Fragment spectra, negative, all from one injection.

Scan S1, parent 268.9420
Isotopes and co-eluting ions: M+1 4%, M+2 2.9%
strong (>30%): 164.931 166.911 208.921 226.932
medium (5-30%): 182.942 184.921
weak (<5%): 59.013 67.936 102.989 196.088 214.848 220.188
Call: Reads as inorganic or metal-containing ion. tR 33.8 min.

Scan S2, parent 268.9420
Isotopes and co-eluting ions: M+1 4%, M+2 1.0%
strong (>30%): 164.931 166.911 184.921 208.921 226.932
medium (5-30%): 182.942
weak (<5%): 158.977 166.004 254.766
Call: Reads as inorganic or metal-containing ion. tR 33.7 min.

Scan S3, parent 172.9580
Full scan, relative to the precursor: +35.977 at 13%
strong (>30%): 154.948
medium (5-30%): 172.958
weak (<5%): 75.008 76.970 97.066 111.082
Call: Reads as inorganic or metal-containing ion. tR 33.9 min.

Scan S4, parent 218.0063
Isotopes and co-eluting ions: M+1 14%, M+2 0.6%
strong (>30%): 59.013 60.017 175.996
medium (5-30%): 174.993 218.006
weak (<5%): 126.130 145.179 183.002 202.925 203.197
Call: Mass differences fit C2H2O to 175.996. Low-mass fragments fit 59.013 C2H3O2-. tR 33.8 min.

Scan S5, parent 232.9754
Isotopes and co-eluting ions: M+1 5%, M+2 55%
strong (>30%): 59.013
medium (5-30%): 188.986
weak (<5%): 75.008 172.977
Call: Low-mass fragments fit 59.013 C2H3O2-. Candidate ion formulas, none certain: C7H5O7S-, score 0.59. If right, neutral C7H6O7S, [M-H]-. tR 34.1 min.

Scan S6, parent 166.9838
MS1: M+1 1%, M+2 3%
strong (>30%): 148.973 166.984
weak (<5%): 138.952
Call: Reads as inorganic or metal-containing ion. tR 34.1 min.

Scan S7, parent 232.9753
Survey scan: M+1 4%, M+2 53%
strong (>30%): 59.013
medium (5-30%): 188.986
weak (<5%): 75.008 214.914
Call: Low-mass fragments fit 59.013 C2H3O2-. Candidate ion formulas, none certain: C7H5O7S-, score 0.40. tR 33.7 min.

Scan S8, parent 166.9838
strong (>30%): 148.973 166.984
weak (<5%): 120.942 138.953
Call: Probably not a sample metabolite as such: iron adduct ion, FeC3H11O2S-. tR 33.8 min.

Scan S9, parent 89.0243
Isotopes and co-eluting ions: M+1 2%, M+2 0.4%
strong (>30%): 59.013 [C2H3O2- loss of CH2O] 89.024 [C3H5O3- precursor]
medium (5-30%): 60.993 [CHO3- loss of C2H4]
weak (<5%): 71.013 [C3H3O2- loss of H2O]
Call: Ion C3H5O3-, likely [M-H]- of C3H6O3; structure open. tR 33.8 min.
Ranked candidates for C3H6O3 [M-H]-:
3-hydroxypropionic acid, O=C(O)CCO: 49%
Dihydroxyacetone, O=C(CO)CO: 14%
oxetane-2,2-diol, OC1(O)CCO1: 3%
other: 34%

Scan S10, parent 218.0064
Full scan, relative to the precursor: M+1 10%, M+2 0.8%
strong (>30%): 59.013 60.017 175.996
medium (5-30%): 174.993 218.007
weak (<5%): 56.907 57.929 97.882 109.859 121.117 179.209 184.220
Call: Mass differences fit C2H2O to 175.996. Low-mass fragments fit 59.013 C2H3O2-. tR 33.9 min.

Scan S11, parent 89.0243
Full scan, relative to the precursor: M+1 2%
strong (>30%): 59.013 [C2H3O2- loss of CH2O] 89.024 [C3H5O3- precursor]
medium (5-30%): 60.993 [CHO3- loss of C2H4]
weak (<5%): 66.934
Call: Ion C3H5O3-, likely [M-H]- of C3H6O3; structure open. tR 34.0 min.
Ranked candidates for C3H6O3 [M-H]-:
oxetane-2,2-diol, OC1(O)CCO1: 24%
2-methyloxirane-2,3-diol, CC1(O)OC1O: 10%
2-(hydroxymethyl)oxiran-2-ol, OCC1(O)CO1: 7%
Methoxyacetic acid, COCC(=O)O: 6%
Glyceraldehyde, O=CC(O)CO: 6%
other: 47%

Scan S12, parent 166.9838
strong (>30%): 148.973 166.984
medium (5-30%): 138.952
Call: Probably not a sample metabolite as such: iron adduct ion, FeC3H11O2S-. This scan alone may not settle the call. tR 34.0 min.

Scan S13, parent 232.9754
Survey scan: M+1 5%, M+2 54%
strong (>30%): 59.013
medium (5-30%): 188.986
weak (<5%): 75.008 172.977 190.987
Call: Low-mass fragments fit 59.013 C2H3O2-. Candidate ion formulas, none certain: C7H5O7S-, score 0.58. If right, neutral C7H6O7S, [M-H]-. tR 33.9 min.

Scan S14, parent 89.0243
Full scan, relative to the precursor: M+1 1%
strong (>30%): 59.013 [C2H3O2- loss of CH2O] 89.024 [C3H5O3- precursor]
medium (5-30%): 60.993 [CHO3- loss of C2H4]
weak (<5%): 65.013 72.072
Call: Ion C3H5O3-, likely [M-H]- of C3H6O3; structure open. tR 34.1 min.
Ranked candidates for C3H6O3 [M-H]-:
3-hydroxypropionic acid, O=C(O)CCO: 49%
Dihydroxyacetone, O=C(CO)CO: 14%
oxetane-2,2-diol, OC1(O)CCO1: 3%
other: 34%

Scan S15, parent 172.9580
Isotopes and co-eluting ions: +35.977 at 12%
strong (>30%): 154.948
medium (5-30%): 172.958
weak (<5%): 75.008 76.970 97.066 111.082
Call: Reads as inorganic or metal-containing ion. tR 33.8 min.

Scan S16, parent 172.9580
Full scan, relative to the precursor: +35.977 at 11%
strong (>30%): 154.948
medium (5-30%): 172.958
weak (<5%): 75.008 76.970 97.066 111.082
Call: Reads as inorganic or metal-containing ion. tR 34.0 min.

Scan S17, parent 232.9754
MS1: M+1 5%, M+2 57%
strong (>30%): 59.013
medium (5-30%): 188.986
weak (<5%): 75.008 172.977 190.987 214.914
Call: Low-mass fragments fit 59.013 C2H3O2-. Candidate ion formulas, none certain: C7H5O7S-, score 0.58. If right, neutral C7H6O7S, [M-H]-. tR 34.0 min.

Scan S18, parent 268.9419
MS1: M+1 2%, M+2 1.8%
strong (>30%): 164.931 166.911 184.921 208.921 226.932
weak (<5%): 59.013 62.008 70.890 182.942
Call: Reads as inorganic or metal-containing ion. tR 34.1 min.

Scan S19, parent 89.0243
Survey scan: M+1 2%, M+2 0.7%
strong (>30%): 59.013 [C2H3O2- loss of CH2O] 89.024 [C3H5O3- precursor]
medium (5-30%): 60.993 [CHO3- loss of C2H4]
weak (<5%): 66.994
Call: Ion C3H5O3-, likely [M-H]- of C3H6O3; structure open. tR 33.7 min.
Ranked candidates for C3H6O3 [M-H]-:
oxetane-2,2-diol, OC1(O)CCO1: 4%
3-(hydroxymethyl)oxiran-2-ol, OCC1OC1O: 4%
2-(hydroxymethyl)oxiran-2-ol, OCC1(O)CO1: 3%
Methoxyacetic acid, COCC(=O)O: 3%
other: 86%

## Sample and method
Organism or sample type: Mus musculus
MS platform: Thermo Exactive Plus Orbitrap
Run details: treatment: LPS; genotype: wild type; material: bone marrow-derived macrophages; method: HILIC, negative mode; time: 9 h; chromatography: HILIC; XBridge BEH Amide (150 x 2.1mm, 2.5um)
Title: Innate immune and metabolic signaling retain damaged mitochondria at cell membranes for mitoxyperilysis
